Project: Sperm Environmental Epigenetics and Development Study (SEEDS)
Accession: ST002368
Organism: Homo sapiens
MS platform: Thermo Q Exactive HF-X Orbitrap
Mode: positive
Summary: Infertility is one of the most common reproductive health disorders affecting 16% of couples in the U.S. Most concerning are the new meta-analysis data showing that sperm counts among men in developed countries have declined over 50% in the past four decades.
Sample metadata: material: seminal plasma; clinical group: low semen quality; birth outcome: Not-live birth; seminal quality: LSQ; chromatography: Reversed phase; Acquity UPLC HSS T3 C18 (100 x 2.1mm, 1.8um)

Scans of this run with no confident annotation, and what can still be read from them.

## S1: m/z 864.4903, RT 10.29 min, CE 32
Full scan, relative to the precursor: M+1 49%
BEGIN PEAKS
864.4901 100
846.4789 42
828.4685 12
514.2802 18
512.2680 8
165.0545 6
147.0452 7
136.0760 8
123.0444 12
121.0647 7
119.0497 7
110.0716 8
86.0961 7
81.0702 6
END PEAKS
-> Losses from the precursor: H2O to 846.4789, 2 H2O to 828.4685. By mass alone: 136.0760 C8H10NO+, 123.0444 C7H7O2+, 121.0647 C8H9O+, 110.0716 C5H8N3+, 86.0961 C5H12N+, 81.0702 C6H9+. Formula: undetermined. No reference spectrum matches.

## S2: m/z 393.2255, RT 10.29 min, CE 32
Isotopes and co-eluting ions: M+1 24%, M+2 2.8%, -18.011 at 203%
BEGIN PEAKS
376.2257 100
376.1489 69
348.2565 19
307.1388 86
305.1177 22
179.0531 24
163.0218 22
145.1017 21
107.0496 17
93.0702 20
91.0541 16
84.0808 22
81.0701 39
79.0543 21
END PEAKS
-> By mass alone: 145.1017 C11H13+, 107.0496 C7H7O+, 93.0702 C7H9+, 91.0541 C7H7+, 84.0808 C5H10N+, 81.0701 C6H9+, 79.0543 C6H7+. Formula: undetermined. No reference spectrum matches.

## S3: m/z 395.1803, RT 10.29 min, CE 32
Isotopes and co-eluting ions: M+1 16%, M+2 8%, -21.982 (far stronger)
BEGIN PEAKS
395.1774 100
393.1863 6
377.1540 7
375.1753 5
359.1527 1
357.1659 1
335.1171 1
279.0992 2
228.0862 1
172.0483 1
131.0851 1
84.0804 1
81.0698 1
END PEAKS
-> Losses from the precursor: HF to 375.1753. By mass alone: 131.0851 C10H11+, 84.0804 C5H10N+, 81.0698 C6H9+. Formula: undetermined. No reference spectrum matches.

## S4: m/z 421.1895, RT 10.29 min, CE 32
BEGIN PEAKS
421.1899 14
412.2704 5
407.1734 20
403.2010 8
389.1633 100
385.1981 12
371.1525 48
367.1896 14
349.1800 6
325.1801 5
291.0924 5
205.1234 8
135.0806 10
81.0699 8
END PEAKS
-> Losses from the precursor: CH4O to 389.1633. By mass alone: 135.0806 C9H11O+, 81.0699 C6H9+. Formula: undetermined. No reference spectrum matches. The spectrum may be mixed.

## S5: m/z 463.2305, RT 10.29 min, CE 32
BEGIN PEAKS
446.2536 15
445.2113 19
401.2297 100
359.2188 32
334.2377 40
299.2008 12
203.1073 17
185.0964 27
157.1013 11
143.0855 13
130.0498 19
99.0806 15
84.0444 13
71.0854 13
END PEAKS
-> By mass alone: 157.1013 C12H13+, 143.0855 C11H11+, 130.0498 C5H8NO3+, 99.0806 C6H11O+, 84.0444 C4H6NO+, 71.0854 C5H11+. Formula: undetermined. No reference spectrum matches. The spectrum may be mixed.

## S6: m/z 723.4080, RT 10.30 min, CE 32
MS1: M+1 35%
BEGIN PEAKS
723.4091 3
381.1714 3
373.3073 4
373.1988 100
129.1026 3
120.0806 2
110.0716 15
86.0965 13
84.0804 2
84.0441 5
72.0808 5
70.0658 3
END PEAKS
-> By mass alone: 110.0716 C5H8N3+, 86.0965 C5H12N+, 84.0441 C4H6NO+, 72.0808 C4H10N+. Formula candidates: C38H55N6O8+ 0.13. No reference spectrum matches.

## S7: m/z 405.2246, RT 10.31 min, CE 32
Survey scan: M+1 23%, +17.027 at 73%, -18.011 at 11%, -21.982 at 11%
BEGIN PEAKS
405.2268 100 <precursor>
387.2217 2
387.1241 9
373.1980 32 <C20H30NaO5+ loss of CH4O>
341.2091 2 <C20H30NaO3+ loss of CH2O2 + H2O>
335.1070 3
317.0996 1
307.0612 2
303.1570 5 <C16H24NaO4+>
289.0530 4
207.1385 3 <C13H19O2+>
135.0805 5 <C9H11O+>
125.0239 2 <C6H5O3+>
81.0702 1 <C6H9+>
END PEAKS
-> Ion formula probably C21H34NaO6+.

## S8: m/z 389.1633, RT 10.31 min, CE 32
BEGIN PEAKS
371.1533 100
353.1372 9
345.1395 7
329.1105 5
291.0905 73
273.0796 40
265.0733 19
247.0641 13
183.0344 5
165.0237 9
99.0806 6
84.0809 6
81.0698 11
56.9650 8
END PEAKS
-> Reads as metal adduct ion. The spectrum may be mixed.

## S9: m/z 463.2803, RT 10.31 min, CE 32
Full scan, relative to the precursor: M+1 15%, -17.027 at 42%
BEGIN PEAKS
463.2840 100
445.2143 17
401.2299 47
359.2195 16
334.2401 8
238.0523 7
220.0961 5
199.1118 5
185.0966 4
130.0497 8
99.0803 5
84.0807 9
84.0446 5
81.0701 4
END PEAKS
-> By mass alone: 130.0497 C5H8NO3+, 99.0803 C6H11O+, 84.0807 C5H10N+, 84.0446 C4H6NO+, 81.0701 C6H9+. Formula: undetermined. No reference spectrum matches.

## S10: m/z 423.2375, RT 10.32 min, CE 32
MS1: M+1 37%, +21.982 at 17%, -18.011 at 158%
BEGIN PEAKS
405.2426 44
391.1817 31
387.2220 41
378.2641 31
377.2489 38
369.2056 46 <C23H29O4+ loss of 3 H2O>
359.2227 89 <C22H31O4+ loss of CH2O2 + H2O>
341.2100 49
207.1380 100 <C13H19O2+>
197.1006 27
196.0973 29
181.0859 27 <C10H13O3+>
135.0806 100 <C9H11O+>
81.0700 45 <C6H9+>
END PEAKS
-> Ion formula probably C23H35O7+.
Candidates for C23H34O7 [M+H]+, with the chance of each: Sarmentologenin, CC12CC(O)C3C(CCC4(O)CC(O)CCC34CO)C1(O)CCC2C1=CC(=O)OC1 0.14 | none of these 0.86

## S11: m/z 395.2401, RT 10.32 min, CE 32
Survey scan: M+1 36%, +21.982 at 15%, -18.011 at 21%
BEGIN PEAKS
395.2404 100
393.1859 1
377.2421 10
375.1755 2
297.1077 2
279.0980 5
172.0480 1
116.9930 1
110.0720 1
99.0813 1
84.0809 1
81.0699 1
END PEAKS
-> By mass alone: 84.0809 C5H10N+, 81.0699 C6H9+. Formula: undetermined. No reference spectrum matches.

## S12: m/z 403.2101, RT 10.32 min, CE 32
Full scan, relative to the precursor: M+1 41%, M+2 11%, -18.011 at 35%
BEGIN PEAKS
403.2105 100 <precursor>
389.1645 11
385.2038 29
371.1772 29
367.1907 40 <C23H27O4+ loss of 2 H2O>
349.1809 22 <C23H25O3+ loss of 3 H2O>
339.1967 8 <C22H27O3+ loss of CH2O2 + H2O>
331.1729 7
321.1843 11 <C22H25O2+ loss of CH6O4>
303.1755 7 <C22H23O+>
301.1410 8
283.1345 7
135.0811 6 <C9H11O+>
81.0701 11 <C6H9+>
END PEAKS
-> Ion formula C23H31O6+; adduct and structure open. A better scan would help confirm this.

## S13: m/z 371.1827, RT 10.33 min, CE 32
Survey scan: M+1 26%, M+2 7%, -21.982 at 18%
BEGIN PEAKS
371.1826 100 <precursor>
353.1731 5 <C20H26NaO4+ loss of H2O>
301.1389 1
283.1287 1
END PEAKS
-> C20H28NaO5+; most likely C20H28O5 as [M+Na]+. No structure assigned.
Candidates for C20H28O5 [M+Na]+, with the chance of each: Isocohumulone, CC(C)=CCC(=O)C1(O)C(O)=C(C(=O)C(C)C)C(=O)C1CC=C(C)C 0.25 | C=C(C)C1CC2(O)C(CC3C(=O)C(C(=O)C(C)C)=C(O)C32O)C1(C)C 0.13 | none of these 0.62

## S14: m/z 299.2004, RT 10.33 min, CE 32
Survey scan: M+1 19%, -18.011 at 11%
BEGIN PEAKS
299.2012 100 <precursor>
281.1888 17
281.0522 5
263.1765 5
201.1273 5 <C14H17O+ loss of C6H10O>
197.1336 5 <C15H17+>
187.1127 5 <C13H15O+>
185.1336 6 <C14H17+>
183.1184 7
171.1171 9 <C13H15+>
157.1016 7 <C12H13+>
155.0864 5 <C12H11+>
143.0859 9 <C11H11+>
129.0703 5 <C10H9+>
END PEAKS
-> Ion formula C20H27O2+; adduct and structure open.

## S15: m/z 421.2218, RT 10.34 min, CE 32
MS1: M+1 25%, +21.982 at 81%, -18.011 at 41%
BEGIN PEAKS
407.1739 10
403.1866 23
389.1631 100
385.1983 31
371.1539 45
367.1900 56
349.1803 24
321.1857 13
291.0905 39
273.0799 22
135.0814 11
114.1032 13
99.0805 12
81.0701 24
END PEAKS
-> Losses from the precursor: 3 H2O to 367.1900. By mass alone: 99.0805 C6H11O+, 81.0701 C6H9+. Formula: undetermined. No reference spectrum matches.

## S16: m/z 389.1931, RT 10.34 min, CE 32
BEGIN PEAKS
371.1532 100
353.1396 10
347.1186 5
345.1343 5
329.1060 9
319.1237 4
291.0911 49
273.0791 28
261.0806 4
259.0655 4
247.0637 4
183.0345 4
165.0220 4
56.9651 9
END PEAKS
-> Ion formula probably C20H30NaO6+. A better scan would help confirm this. The spectrum may be mixed.

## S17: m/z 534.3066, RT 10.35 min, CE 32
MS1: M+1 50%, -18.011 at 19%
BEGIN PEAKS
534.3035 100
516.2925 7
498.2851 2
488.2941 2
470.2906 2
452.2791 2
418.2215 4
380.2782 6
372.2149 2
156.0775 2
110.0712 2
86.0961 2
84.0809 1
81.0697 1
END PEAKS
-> Losses from the precursor: 2 H2O to 498.2851, CH2O2 + H2O to 470.2906. By mass alone: 110.0712 C5H8N3+, 86.0961 C5H12N+, 84.0809 C5H10N+, 81.0697 C6H9+. Formula: undetermined. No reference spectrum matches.

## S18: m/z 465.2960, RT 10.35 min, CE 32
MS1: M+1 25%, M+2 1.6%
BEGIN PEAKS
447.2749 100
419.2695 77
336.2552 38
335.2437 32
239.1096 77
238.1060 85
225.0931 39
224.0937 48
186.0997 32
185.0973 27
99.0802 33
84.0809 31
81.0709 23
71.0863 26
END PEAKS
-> Ion formula probably C25H41N2O6+. A better scan would help confirm this.

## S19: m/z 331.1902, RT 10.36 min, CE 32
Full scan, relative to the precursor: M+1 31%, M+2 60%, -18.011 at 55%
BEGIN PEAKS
313.1792 100 <C20H25O3+ loss of H2O>
295.1697 53 <C20H23O2+ loss of 2 H2O>
285.1858 15 <C19H25O2+ loss of CH2O2>
277.1597 22 <C20H21O+ loss of 3 H2O>
255.1402 16
253.1587 15 <C18H21O+ loss of C2H6O3>
237.1269 23 <C17H17O+ loss of C3H10O3>
229.1243 20
211.1132 17
173.0979 15
171.0822 25
169.1026 16
159.0816 24
143.0870 20
END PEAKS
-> Ion formula C20H27O4+; adduct and structure open. A better scan would help confirm this.

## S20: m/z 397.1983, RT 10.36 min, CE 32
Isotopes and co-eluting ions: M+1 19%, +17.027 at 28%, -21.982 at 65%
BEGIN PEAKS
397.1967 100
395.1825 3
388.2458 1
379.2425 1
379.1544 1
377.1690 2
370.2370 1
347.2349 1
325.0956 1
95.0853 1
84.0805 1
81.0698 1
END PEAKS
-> By mass alone: 95.0853 C7H11+, 84.0805 C5H10N+, 81.0698 C6H9+. Formula: undetermined. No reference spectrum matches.

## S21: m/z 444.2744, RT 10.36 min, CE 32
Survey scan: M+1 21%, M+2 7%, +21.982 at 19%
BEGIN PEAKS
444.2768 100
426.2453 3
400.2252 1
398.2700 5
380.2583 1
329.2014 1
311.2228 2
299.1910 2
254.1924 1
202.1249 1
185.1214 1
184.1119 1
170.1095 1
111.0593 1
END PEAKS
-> Losses from the precursor: CH2O2 to 398.2700, CH2O2 + H2O to 380.2583. Formula: undetermined. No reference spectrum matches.

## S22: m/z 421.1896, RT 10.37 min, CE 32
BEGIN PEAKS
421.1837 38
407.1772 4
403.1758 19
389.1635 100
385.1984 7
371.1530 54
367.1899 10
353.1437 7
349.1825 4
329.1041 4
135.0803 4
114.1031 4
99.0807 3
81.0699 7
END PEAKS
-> Losses from the precursor: CH4O to 389.1635. By mass alone: 81.0699 C6H9+. Formula: undetermined. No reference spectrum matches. The spectrum may be mixed.

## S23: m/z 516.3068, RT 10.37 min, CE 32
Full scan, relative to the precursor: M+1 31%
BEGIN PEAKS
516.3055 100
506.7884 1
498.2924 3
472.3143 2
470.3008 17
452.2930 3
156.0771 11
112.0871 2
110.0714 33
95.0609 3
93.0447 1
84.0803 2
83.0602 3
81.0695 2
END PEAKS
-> Losses from the precursor: CH2O2 to 470.3008. Formula candidates: C28H42N3O6+ 0.84. Top candidate: [M+H]+ of C28H41N3O6. Under C28H42N3O6+: peaks explained: 470.3008 C27H40N3O4+, 156.0771 C6H10N3O2+, 112.0871 C5H10N3+, 110.0714 C5H8N3+, 95.0609 C5H7N2+, 93.0447 C5H5N2+, 84.0803 C5H10N+, 83.0602 C4H7N2+, 81.0695 C6H9+. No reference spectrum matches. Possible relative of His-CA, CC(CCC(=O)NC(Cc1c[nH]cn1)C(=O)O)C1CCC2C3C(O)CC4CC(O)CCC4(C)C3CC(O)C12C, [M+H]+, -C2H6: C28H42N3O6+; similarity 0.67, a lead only.

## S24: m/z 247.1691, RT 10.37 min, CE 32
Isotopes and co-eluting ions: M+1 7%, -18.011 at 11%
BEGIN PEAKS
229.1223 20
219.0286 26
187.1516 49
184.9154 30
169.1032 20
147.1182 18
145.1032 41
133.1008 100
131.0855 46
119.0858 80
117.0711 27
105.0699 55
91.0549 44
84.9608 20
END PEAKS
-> Formula candidates: C16H23O2+ 0.59. Under C16H23O2+: assigned ions: 133.1008 C10H13+, 131.0855 C10H11+, 119.0858 C9H11+, 105.0699 C8H9+, 91.0549 C7H7+. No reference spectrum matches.

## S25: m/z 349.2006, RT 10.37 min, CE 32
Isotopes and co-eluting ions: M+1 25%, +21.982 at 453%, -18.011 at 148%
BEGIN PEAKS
335.1110 7
331.1880 32
313.1794 100 <C20H25O3+ loss of 2 H2O>
295.1696 26 <C20H23O2+ loss of 3 H2O>
285.1870 11
215.1063 16 <C14H15O2+>
211.1116 8
197.0972 9
187.1107 12
173.0959 17 <C12H13O+>
169.1019 8 <C13H13+>
155.0840 7
145.1009 9 <C11H13+>
143.0847 7 <C11H11+>
END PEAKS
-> Ion formula C20H29O5+; adduct and structure open. A better scan would help confirm this.

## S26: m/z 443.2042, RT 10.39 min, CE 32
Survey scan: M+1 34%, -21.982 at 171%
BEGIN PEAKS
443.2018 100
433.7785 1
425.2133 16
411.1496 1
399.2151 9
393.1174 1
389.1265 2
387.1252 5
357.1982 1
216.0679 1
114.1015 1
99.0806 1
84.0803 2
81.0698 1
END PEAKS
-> Losses from the precursor: CO2 to 399.2151. By mass alone: 84.0803 C5H10N+, 81.0698 C6H9+. Formula: undetermined. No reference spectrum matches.

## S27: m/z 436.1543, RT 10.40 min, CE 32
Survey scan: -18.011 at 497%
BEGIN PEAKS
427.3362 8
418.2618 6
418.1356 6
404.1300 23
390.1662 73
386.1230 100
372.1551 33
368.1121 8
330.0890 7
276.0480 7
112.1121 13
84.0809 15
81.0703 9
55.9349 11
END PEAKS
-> By mass alone: 112.1121 C7H14N+, 84.0809 C5H10N+, 81.0703 C6H9+. Formula: undetermined. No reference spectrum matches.

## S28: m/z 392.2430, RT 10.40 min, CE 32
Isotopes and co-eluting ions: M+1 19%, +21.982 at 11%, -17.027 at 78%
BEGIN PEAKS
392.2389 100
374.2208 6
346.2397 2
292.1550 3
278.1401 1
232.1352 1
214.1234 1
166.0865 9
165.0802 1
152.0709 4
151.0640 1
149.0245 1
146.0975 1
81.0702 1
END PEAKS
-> By mass alone: 166.0865 C9H12NO2+, 152.0709 C8H10NO2+, 81.0702 C6H9+. Formula: undetermined. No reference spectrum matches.

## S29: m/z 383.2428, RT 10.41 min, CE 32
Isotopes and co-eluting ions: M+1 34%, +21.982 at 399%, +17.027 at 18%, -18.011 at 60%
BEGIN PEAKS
351.2160 11 <C20H31O5+ loss of CH4O>
333.2075 60 <C20H29O4+ loss of CH6O2>
315.1964 100 <C20H27O3+ loss of CH8O3>
302.7781 11
297.1830 35
217.1215 37
213.1262 11
205.1231 20 <C13H17O2+>
201.1300 12
199.1141 10
185.0963 14 <C13H13O+>
111.0803 16 <C7H11O+>
93.0703 19 <C7H9+>
81.0700 21 <C6H9+>
END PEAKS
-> C21H35O6+; most likely C21H34O6 as [M+H]+. No structure assigned.
